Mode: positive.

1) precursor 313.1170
strong (>30%): 126.0549 [C6H8NO2+ loss of C11H9NO2] 313.1179 [C17H17N2O4+ (precursor)] 188.0705 [C11H10NO2+ loss of C6H7NO2] 184.0602 [C8H10NO4+ loss of C9H7N]
medium (5-30%): 146.0600 [C9H8NO+ loss of C8H9NO3] 138.0550 [C7H8NO2+ loss of C10H9NO2] 295.0949 123.0440 [C7H7O2+ loss of C10H10N2O2] 170.0600 [C11H8NO+ loss of C6H9NO3] 84.0808 [C5H10N+] 136.0390 [C7H6NO2+ loss of C10H11NO2] 130.0648 [C9H8N+ loss of C8H9NO4] 127.0582 243.0655 [C14H11O4+ loss of C3H6N2] 195.1203 144.0808 [C10H10N+ loss of C7H7NO4]
weak (<5%): 194.1176 86.0964 185.0640 268.0967 114.0662 189.0741 70.0655 116.0706 248.1033 182.0453 242.0574 166.0502
What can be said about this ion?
[M+H]+ of C17H16N2O4; best candidate, uncertain: Calipyridone C, Cc1cc(O)cc(=O)n1C(Cc1c[nH]c2ccccc12)C(=O)O. Eluted at 134 s.
Structure candidates for C17H16N2O4 [M+H]+, most likely first: Calipyridone C, Cc1cc(O)cc(=O)n1C(Cc1c[nH]c2ccccc12)C(=O)O (50%); 2-(2,6-dihydroxyanilino)-3-(1H-indol-3-yl)propanoic acid, O=C(O)C(Cc1c[nH]c2ccccc12)Nc1c(O)cccc1O (3%); something else (47%)

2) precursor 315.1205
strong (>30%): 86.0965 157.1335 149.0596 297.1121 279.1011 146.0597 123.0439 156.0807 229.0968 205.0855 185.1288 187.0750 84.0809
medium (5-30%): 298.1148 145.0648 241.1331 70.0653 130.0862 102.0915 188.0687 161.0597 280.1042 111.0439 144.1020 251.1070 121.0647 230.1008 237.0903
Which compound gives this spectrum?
Likely calcium adduct ion: CaC12H23N2O5+. Eluted at 130 s.

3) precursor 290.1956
strong (>30%): 271.0917 219.1129 84.0809 [C5H10N+] 121.1014 243.0966
medium (5-30%): 227.1275 [C12H19O4+ loss of C2H9NO] 86.0966 [C5H12N+] 290.1913 227.1024 216.1595 [C11H22NO3+ loss of C3H6O2] 81.0701 [C6H9+] 70.0654 [C4H8N+] 272.0948 95.0855 [C7H11+ loss of C7H17NO5] 105.0697 [C8H9+ loss of C6H19NO5] 145.1013 [C11H13+ loss of C3H15NO5] 189.1023 147.1164 [C11H15+ loss of C3H13NO5] 93.0699 [C7H9+ loss of C7H19NO5] 72.0810 [C4H10N+] 253.0813 131.0855 [C10H11+ loss of C4H17NO5] 130.0861 [C6H12NO2+ loss of C8H16O3] 109.1010 [C8H13+ loss of C6H15NO5] 218.1043 230.1751 [C12H24NO3+ loss of C2H4O2] 101.0592 [C5H9O2+ loss of C9H19NO3] 91.0542 [C7H7+ loss of C7H21NO5]
Annotation?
Ion formula probably C14H28NO5+. Another ion of the same compound would help confirm this. Eluted at 131 s.

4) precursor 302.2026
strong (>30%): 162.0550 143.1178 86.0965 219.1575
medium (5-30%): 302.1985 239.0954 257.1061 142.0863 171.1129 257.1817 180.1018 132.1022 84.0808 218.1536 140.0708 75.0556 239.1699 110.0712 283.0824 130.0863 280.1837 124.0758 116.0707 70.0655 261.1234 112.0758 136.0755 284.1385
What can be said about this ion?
Precursor loses CH3NO to 257.1817. Small ions: 110.0712 C5H8N3+, 86.0965 C5H12N+, 84.0808 C5H10N+, 75.0556 C2H7N2O+, 70.0655 C4H8N+. Formula: undetermined. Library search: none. Eluted at 131 s.

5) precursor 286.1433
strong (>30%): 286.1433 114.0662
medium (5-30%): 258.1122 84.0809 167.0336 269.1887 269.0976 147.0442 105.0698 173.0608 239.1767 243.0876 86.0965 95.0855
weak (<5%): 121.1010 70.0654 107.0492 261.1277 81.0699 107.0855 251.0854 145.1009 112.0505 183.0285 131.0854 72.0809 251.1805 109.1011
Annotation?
Precursor loses C2H4 to 258.1122. Small ions: 145.1009 C11H13+, 131.0854 C10H11+, 114.0662 C4H8N3O+, 112.0505 C4H6N3O+, 109.1011 C8H13+, 107.0855 C8H11+, 107.0492 C7H7O+, 105.0698 C8H9+, 95.0855 C7H11+, 86.0965 C5H12N+, 84.0809 C5H10N+, 81.0699 C6H9+, 72.0809 C4H10N+, 70.0654 C4H8N+. Formula: undetermined. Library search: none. Eluted at 130 s.

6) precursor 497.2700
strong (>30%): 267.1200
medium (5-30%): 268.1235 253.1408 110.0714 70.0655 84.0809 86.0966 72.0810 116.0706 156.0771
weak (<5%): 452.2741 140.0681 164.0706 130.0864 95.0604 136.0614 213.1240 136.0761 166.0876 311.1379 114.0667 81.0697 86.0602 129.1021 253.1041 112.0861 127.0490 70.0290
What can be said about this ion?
Small ions: 116.0706 C5H10NO2+, 86.0966 C5H12N+, 84.0809 C5H10N+, 72.0810 C4H10N+, 70.0655 C4H8N+. Formula: undetermined. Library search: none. Eluted at 133 s.

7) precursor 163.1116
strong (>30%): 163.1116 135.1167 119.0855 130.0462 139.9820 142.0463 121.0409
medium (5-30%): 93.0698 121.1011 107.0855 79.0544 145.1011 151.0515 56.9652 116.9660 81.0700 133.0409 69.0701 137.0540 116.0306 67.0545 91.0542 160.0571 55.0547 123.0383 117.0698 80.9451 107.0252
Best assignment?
Ion formula C11H15O+; adduct and structure open. Eluted at 132 s.

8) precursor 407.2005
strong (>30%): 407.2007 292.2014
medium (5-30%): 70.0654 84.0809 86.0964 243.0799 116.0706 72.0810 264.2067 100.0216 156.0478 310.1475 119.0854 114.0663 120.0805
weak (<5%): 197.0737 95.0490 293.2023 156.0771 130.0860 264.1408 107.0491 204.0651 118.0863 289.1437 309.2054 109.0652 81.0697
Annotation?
Small ions: 120.0805 C8H10N+, 119.0854 C9H11+, 118.0863 C5H12NO2+, 116.0706 C5H10NO2+, 109.0652 C7H9O+, 86.0964 C5H12N+, 84.0809 C5H10N+, 81.0697 C6H9+, 72.0810 C4H10N+, 70.0654 C4H8N+. Formula: undetermined. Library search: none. Eluted at 133 s.

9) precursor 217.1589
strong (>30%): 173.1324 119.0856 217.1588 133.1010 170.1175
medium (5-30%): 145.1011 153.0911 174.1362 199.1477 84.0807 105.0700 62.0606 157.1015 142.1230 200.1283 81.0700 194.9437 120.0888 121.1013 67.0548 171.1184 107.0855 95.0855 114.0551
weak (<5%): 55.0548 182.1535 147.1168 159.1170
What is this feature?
Precursor loses H2O to 199.1477. Small ions: 173.1324 C13H17+, 157.1015 C12H13+, 145.1011 C11H13+, 119.0856 C9H11+, 107.0855 C8H11+, 105.0700 C8H9+, 95.0855 C7H11+, 81.0700 C6H9+, 67.0548 C5H7+. Formula: undetermined. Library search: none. Eluted at 129 s.

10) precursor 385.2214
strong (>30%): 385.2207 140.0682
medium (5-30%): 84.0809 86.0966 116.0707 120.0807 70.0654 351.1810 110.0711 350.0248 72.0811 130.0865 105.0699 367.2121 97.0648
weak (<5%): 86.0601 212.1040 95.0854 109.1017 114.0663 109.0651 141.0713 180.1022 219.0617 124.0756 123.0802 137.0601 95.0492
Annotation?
Precursor loses H2O to 367.2121. Small ions: 130.0865 C6H12NO2+, 120.0807 C8H10N+, 116.0707 C5H10NO2+, 110.0711 C5H8N3+, 109.1017 C8H13+, 109.0651 C7H9O+, 105.0699 C8H9+, 97.0648 C6H9O+, 95.0854 C7H11+, 95.0492 C6H7O+, 86.0966 C5H12N+, 86.0601 C4H8NO+, 84.0809 C5H10N+, 72.0811 C4H10N+, 70.0654 C4H8N+. Formula: undetermined. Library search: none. Eluted at 134 s.

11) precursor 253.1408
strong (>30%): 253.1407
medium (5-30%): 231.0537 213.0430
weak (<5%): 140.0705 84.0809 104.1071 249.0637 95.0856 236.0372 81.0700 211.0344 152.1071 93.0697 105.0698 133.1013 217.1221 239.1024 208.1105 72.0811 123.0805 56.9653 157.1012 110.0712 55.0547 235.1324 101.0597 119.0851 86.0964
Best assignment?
Small ions: 110.0712 C5H8N3+, 104.1071 C5H14NO+, 101.0597 C5H9O2+, 95.0856 C7H11+, 86.0964 C5H12N+, 84.0809 C5H10N+, 81.0700 C6H9+, 72.0811 C4H10N+, 55.0547 C4H7+. Formula: undetermined. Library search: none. Eluted at 133 s.

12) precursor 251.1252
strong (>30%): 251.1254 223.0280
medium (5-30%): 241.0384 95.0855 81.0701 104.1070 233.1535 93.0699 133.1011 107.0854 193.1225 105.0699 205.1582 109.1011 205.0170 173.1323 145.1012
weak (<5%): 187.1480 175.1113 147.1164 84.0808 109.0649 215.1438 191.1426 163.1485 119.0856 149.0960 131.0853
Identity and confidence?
Small ions: 109.1011 C8H13+, 109.0649 C7H9O+, 107.0854 C8H11+, 104.1070 C5H14NO+, 95.0855 C7H11+, 93.0699 C7H9+, 84.0808 C5H10N+, 81.0701 C6H9+. Formula: undetermined. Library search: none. Eluted at 134 s.

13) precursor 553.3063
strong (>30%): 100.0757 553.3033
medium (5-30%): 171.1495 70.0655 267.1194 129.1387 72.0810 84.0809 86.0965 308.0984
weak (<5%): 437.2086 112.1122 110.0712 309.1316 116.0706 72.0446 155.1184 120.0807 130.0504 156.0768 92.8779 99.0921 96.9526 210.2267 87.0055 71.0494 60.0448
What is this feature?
Small ions: 171.1495 C9H19N2O+, 129.1387 C7H17N2+, 100.0757 C5H10NO+, 86.0965 C5H12N+, 84.0809 C5H10N+, 72.0810 C4H10N+, 70.0655 C4H8N+. Formula: undetermined. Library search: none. Eluted at 130 s.

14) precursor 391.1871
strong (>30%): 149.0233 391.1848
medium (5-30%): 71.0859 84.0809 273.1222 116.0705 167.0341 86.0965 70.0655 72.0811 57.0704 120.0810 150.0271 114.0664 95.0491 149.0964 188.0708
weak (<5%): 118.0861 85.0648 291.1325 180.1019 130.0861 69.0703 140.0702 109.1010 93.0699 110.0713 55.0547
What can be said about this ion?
Small ions: 149.0964 C10H13O+, 120.0810 C8H10N+, 116.0705 C5H10NO2+, 86.0965 C5H12N+, 84.0809 C5H10N+, 72.0811 C4H10N+, 71.0859 C5H11+, 70.0655 C4H8N+, 57.0704 C4H9+. Candidate ion formulas, none certain: C20H27N2O6+ 0.16. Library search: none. Eluted at 130 s.

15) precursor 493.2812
strong (>30%): 493.2809 [C28H37N4O4+ (precursor)] 265.0854 [C17H13O3+] 155.1178 [C8H15N2O+]
medium (5-30%): 98.0964 [C6H12N+] 251.0700 [C16H11O3+] 229.2021 [C11H25N4O+] 119.0492 [C8H7O+] 100.0757 [C5H10NO+] 112.1121 [C7H14N+] 266.0890 120.0573 [C8H8O+•] 84.0808 [C5H10N+] 214.1911 [C11H24N3O+] 464.2529 [C27H34N3O4+ loss of CH3N] 129.1384 [C7H17N2+] 212.1756 [C11H22N3O+] 322.1432 [C20H20NO3+ loss of C8H17N3O] 450.2391 [C26H32N3O4+ loss of C2H5N] 476.2535 [C28H34N3O4+ loss of NH3]
weak (<5%): 252.0730 70.0655 [C4H8N+] 269.0796 169.1334 [C9H17N2O+] 86.0963 [C5H12N+] 253.0856 [C16H13O3+] 419.1948 [C25H27N2O4+ loss of C3H10N2] 348.1573 72.0811 [C4H10N+]
Best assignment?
[M+H]+ of C28H36N4O4; a weak lead is O=C1C2c3cc(ccc3OC2c2ccc(O)cc2)C2CC(O)=NCCCN1CCCCNCCCN2 or something close to it. Class: 2-arylbenzofuran flavonoids. Eluted at 129 s.
Structure candidates for C28H36N4O4 [M+H]+, most likely first: O=C1C2c3cc(ccc3OC2c2ccc(O)cc2)C2CC(O)=NCCCN1CCCCNCCCN2 (35%); O=C1CC2NCCCNCCCCN(CCCN1)C(=O)C=Cc1ccc(O)c(c1)Oc1ccc2cc1 (12%); O=C1CC2NCCCNCCCCN(CCCN1)C(=O)C1c3c(cccc32)OC1c1ccc(O)cc1 (11%); O=C1CC2NCCCCNCCCN(CCCN1)C(=O)C1c3cc2ccc3OC1c1ccc(O)cc1 (6%); something else (36%)

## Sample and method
Source: Mus musculus
Acquired on: Q Exactive
Study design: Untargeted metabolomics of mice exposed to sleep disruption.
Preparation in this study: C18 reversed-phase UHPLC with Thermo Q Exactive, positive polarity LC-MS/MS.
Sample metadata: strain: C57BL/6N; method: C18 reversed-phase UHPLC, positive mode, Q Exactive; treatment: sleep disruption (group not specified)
Project: ONR MouseStudy
